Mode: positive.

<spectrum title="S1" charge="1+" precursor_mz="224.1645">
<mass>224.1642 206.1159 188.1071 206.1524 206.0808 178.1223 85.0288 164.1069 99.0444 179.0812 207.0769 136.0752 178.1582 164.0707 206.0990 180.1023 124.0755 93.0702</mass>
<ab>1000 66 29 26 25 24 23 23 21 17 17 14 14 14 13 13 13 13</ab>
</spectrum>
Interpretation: Ion formula probably C13H22NO2+. It comes off at 2.2 min.

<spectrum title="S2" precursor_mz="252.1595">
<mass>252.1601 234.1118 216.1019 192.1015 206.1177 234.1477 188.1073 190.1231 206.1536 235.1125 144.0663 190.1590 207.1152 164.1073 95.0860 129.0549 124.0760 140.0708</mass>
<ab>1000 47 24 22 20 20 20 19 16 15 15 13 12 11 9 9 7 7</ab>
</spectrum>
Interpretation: Ion formula probably C14H22NO3+. It comes off at 2.8 min.
Assigned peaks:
  252.1601: precursor
  206.1177: C12H16NO2+ (loss of C2H6O)
  190.1590: C13H20N+ (loss of CH2O3)
  190.1231: C12H16NO+ (loss of C2H6O2)
  188.1073: C12H14NO+ (loss of C2H8O2)
  164.1073: C10H14NO+ (loss of C4H8O2)
  144.0663: C6H10NO3+
  140.0708: C7H10NO2+
  129.0549: C6H9O3+
  124.0760: C7H10NO+
  95.0860: C7H11+

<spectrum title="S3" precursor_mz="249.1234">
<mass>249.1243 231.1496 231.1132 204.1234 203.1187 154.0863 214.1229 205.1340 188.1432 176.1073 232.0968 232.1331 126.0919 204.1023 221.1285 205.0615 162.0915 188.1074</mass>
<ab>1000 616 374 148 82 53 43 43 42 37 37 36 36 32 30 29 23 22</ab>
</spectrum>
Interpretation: Ion formula probably C13H17N2O3+. It comes off at 2.3 min.

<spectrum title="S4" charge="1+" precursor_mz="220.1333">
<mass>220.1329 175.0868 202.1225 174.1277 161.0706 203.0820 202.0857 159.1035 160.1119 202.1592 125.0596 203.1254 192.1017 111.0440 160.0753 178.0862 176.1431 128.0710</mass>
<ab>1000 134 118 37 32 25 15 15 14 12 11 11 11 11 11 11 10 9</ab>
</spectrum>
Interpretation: Ion C13H18NO2+, likely [M+H]+ of C13H17NO2; structure open. It comes off at 2.8 min.

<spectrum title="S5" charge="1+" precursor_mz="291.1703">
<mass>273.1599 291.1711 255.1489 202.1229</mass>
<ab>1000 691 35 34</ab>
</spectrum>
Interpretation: Tentatively Procaterol, CCC(NC(C)C)C(O)c1ccc(O)c2nc(O)ccc12 or a related isomer (C16H22N2O3, [M+H]+). It comes off at 2.0 min.
Chance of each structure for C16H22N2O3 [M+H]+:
  Procaterol, CCC(NC(C)C)C(O)c1ccc(O)c2nc(O)ccc12 0.39
  CC1CC23NC4CCN2C(=O)CCC32C(CC(=O)C42)C1O (in silico) 0.03
  other 0.58
Assigned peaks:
  291.1711: precursor
  273.1599: C16H21N2O2+ (loss of H2O)

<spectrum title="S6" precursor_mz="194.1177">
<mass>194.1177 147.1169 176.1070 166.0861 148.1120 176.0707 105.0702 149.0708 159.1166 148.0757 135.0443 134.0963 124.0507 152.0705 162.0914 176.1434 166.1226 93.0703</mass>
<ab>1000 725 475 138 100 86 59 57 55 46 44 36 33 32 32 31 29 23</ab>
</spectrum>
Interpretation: The ion is C11H16NO2+. It comes off at 2.1 min.

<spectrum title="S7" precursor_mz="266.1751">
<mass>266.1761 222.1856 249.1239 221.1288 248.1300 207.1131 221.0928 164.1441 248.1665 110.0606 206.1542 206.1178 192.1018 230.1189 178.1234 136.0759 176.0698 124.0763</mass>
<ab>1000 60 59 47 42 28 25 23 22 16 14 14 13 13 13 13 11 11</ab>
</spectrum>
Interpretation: Ion formula probably C15H24NO3+. It comes off at 2.2 min.
Assigned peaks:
  266.1761: precursor
  222.1856: C14H24NO+ (loss of CO2)
  206.1542: C13H20NO+ (loss of C2H4O2)
  206.1178: C12H16NO2+ (loss of C3H8O)
  192.1018: C11H14NO2+ (loss of C4H10O)
  178.1234: C11H16NO+ (loss of C4H8O2)
  164.1441: C11H18N+
  136.0759: C8H10NO+
  124.0763: C7H10NO+
  110.0606: C6H8NO+

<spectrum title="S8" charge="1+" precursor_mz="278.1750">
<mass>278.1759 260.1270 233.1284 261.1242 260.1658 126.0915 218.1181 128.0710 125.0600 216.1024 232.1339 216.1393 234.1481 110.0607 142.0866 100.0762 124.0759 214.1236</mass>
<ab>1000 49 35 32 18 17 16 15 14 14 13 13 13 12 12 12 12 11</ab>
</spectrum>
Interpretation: Ion formula probably C16H24NO3+. It comes off at 2.3 min.
Assigned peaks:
  278.1759: precursor
  260.1658: C16H22NO2+ (loss of H2O)
  232.1339: C14H18NO2+ (loss of C2H6O)
  218.1181: C13H16NO2+ (loss of C3H8O)
  216.1393: C14H18NO+ (loss of C2H6O2)
  216.1024: C13H14NO2+ (loss of C3H10O)
  214.1236: C14H16NO+ (loss of C2H8O2)
  142.0866: C7H12NO2+
  128.0710: C6H10NO2+
  126.0915: C7H12NO+
  125.0600: C7H9O2+
  124.0759: C7H10NO+
  110.0607: C6H8NO+
  100.0762: C5H10NO+

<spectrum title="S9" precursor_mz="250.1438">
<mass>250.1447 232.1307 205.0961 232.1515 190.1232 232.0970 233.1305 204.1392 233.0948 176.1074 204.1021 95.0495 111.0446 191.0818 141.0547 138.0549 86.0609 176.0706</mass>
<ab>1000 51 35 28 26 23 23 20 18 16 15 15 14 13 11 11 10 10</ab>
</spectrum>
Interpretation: The ion is C14H20NO3+. It comes off at 2.1 min.
Assigned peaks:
  250.1447: precursor
  204.1392: C13H18NO+ (loss of CH2O2)
  204.1021: C12H14NO2+ (loss of C2H6O)
  190.1232: C12H16NO+ (loss of C2H4O2)
  176.1074: C11H14NO+ (loss of C3H6O2)
  176.0706: C10H10NO2+ (loss of C4H10O)
  141.0547: C7H9O3+
  138.0549: C7H8NO2+
  111.0446: C6H7O2+
  95.0495: C6H7O+
  86.0609: C4H8NO+

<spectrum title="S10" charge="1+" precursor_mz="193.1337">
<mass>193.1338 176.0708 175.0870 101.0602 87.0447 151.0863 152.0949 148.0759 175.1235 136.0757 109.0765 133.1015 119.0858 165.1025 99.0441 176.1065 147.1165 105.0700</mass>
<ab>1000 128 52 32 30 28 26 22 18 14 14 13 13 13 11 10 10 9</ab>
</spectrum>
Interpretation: The ion is C11H17N2O+. It comes off at 2.5 min.

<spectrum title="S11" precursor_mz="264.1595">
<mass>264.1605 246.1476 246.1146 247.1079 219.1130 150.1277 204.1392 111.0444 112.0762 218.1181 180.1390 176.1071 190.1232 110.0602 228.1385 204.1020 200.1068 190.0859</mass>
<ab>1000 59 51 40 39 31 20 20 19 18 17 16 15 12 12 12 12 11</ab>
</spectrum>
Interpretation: Ion C15H22NO3+, likely [M+H]+ of C15H21NO3; structure open. It comes off at 2.3 min.
Assigned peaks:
  264.1605: precursor
  228.1385: C15H18NO+ (loss of 2 H2O)
  218.1181: C13H16NO2+ (loss of C2H6O)
  204.1392: C13H18NO+ (loss of C2H4O2)
  204.1020: C12H14NO2+ (loss of C3H8O)
  200.1068: C13H14NO+ (loss of C2H8O2)
  190.1232: C12H16NO+ (loss of C3H6O2)
  180.1390: C11H18NO+ (loss of C4H4O2)
  176.1071: C11H14NO+ (loss of C4H8O2)
  150.1277: C10H16N+
  112.0762: C6H10NO+
  111.0444: C6H7O2+
  110.0602: C6H8NO+

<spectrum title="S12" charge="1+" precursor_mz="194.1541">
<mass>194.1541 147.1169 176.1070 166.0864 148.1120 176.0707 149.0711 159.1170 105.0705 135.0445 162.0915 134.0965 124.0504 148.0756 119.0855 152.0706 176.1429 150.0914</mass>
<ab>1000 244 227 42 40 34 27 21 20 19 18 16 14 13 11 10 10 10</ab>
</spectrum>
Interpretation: Ion C12H20NO+, likely [M+H]+ of C12H19NO; structure open. It comes off at 2.1 min.

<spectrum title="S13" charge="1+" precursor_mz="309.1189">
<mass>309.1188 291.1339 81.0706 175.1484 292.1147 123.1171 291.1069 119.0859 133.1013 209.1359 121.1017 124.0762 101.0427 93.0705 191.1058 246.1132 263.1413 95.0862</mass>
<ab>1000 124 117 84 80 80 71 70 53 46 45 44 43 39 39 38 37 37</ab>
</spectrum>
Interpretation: Low-mass fragments fit 124.0762 C7H10NO+, 95.0862 C7H11+, 93.0705 C7H9+, 81.0706 C6H9+. It comes off at 2.5 min.

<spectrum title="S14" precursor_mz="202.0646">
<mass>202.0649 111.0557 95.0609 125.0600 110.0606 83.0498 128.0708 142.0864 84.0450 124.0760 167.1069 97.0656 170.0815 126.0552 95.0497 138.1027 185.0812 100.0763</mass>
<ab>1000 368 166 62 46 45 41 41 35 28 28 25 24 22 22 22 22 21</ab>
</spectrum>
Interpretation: Ion C7H12N3O2S+, likely [M+H]+ of C7H11N3O2S; structure open. It comes off at 2.2 min.
Assigned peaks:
  202.0649: precursor
  142.0864: C7H12NO2+ (loss of N2S)
  138.1027: C7H12N3+ (loss of O2S)
  128.0708: C6H10NO2+ (loss of CH2N2S)
  126.0552: C6H8NO2+ (loss of CH4N2S)
  124.0760: C7H10NO+ (loss of H2N2OS)
  111.0557: C5H7N2O+ (loss of C2H5NOS)
  110.0606: C6H8NO+ (loss of CH4N2OS)
  100.0763: C5H10NO+
  95.0609: C5H7N2+
  95.0497: C6H7O+
  84.0450: C4H6NO+
  83.0498: C5H7O+

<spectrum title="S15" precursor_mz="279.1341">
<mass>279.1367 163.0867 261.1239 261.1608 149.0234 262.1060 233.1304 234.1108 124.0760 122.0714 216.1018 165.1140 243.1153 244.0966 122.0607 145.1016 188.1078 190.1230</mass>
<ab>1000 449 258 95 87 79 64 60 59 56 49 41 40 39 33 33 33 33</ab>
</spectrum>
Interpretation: Neutral losses: H2O to 261.1239, CH2O2 to 233.1304. Candidate ion formulas, none certain: C14H19N2O4+ (score 0.92, explains 58%). If right, neutral C14H18N2O4, [M+H]+. If C14H19N2O4+: assigned ions: 261.1239 C14H17N2O3+, 216.1018 C13H14NO2+, 190.1230 C12H16NO+, 188.1078 C12H14NO+, 163.0867 C9H11N2O+, 149.0234 C8H5O3+, 124.0760 C7H10NO+, 122.0607 C7H8NO+. It comes off at 2.7 min.

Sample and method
Source given for the study: environmental samples
Acquired on: Q Exactive
Material: seawater dissolved organic matter
Setting: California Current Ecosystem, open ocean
Extract: solid-phase extraction, PPL cartridge
Data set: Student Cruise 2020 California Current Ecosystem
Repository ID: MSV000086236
